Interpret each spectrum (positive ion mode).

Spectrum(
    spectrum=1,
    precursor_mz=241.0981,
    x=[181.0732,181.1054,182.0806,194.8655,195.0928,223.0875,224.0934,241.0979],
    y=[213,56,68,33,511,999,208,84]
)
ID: Tentatively O=C(O)CCc1nccc2c1[nH]c1ccccc12 (C14H12N2O2, [M+H]+). Class: Harmala alkaloids. Retention time: 3.0 min.
Fragment ions: 241.0979: precursor; 223.0875: C14H11N2O+ (H2O lost)
Candidates for C14H12N2O2 [M+H]+, with the chance of each: 0.51 O=C(O)CCc1nccc2c1[nH]c1ccccc12; 0.08 1-[3-(hydroxymethyl)-9H-pyrido[3,4-b]indol-1-yl]ethanone, CC(=O)c1nc(CO)cc2c1[nH]c1ccccc12; 0.03 3-(5H-pyrido[4,3-b]indol-6-yl)propanoic acid, O=C(O)CCc1cccc2c1[nH]c1ccncc12; 0.38 other

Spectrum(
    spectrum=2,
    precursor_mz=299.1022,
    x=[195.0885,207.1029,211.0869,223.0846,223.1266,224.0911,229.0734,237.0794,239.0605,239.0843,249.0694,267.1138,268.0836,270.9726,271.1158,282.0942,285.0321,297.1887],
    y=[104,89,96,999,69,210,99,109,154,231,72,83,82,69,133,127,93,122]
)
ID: Ion formula probably C16H15N2O4+. Retention time: 3.3 min.

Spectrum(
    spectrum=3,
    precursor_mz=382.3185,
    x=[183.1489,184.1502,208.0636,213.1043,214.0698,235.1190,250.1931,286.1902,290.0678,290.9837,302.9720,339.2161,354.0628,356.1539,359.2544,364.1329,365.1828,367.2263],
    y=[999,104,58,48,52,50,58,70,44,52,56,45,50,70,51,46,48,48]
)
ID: Ion formula probably C20H40N5O2+. Another ion of the same compound would help confirm this. Retention time: 3.7 min.
Fragment ions: 183.1489: C10H19N2O+

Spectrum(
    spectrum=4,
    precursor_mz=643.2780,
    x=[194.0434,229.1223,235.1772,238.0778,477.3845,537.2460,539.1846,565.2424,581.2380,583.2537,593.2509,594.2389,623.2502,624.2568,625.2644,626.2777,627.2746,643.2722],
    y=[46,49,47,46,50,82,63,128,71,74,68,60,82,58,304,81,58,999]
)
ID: Ion formula probably C35H39N4O8+. A better scan would help confirm this. Retention time: 5.8 min.
Fragment ions: 643.2722: precursor; 625.2644: C35H37N4O7+ (H2O lost); 624.2568: C35H36N4O7+•; 583.2537: C33H35N4O6+ (C2H4O2 lost); 581.2380: C33H33N4O6+ (C2H6O2 lost); 565.2424: C33H33N4O5+ (C2H6O3 lost); 539.1846: C34H25N3O4+•; 238.0778: C19H10+•; 235.1772: C9H23N4O3+; 229.1223: C15H17O2+; 194.0434: C7H6N4O3+•

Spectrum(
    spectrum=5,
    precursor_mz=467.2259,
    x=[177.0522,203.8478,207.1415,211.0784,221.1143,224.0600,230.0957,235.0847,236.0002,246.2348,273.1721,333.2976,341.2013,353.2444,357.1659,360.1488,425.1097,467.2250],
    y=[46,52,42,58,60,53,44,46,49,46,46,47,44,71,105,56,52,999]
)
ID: Ion formula probably C22H36NaO9+. Another ion of the same compound would help confirm this. Retention time: 5.8 min.

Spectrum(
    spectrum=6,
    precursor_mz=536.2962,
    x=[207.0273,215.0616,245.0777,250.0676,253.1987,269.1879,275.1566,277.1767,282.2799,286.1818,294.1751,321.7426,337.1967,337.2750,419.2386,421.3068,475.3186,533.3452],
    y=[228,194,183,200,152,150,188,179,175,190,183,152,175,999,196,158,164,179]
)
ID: Ion formula probably C25H47NO9P+. A better scan would help confirm this. Retention time: 6.1 min.

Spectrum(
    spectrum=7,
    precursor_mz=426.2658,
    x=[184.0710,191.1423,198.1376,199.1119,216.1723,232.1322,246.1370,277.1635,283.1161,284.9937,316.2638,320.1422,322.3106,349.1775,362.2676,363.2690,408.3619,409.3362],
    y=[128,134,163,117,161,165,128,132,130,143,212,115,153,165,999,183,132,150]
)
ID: Ion formula probably C23H40NO4S+. Retention time: 6.4 min.
Fragment ions: 362.2676: C22H36NO3+ (CH4OS lost); 322.3106: C21H40NO+; 316.2638: C21H34NO+; 232.1322: C14H18NO2+; 199.1119: C14H15O+; 191.1423: C13H19O+

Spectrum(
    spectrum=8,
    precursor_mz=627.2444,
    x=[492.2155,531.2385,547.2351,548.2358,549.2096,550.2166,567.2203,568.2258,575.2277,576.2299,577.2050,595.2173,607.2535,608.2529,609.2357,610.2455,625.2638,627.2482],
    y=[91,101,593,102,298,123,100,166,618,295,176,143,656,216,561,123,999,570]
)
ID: Neutral losses: H2O to 609.2357, CH4O to 595.2173. No confident formula. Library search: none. Retention time: 6.6 min.

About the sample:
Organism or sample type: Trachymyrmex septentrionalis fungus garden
Mass spectrometer: maXis
Extract: dichloromethane/methanol
Material: fungus garden
Method: C18 reversed phase, ESI, maXis Q-TOF
Title: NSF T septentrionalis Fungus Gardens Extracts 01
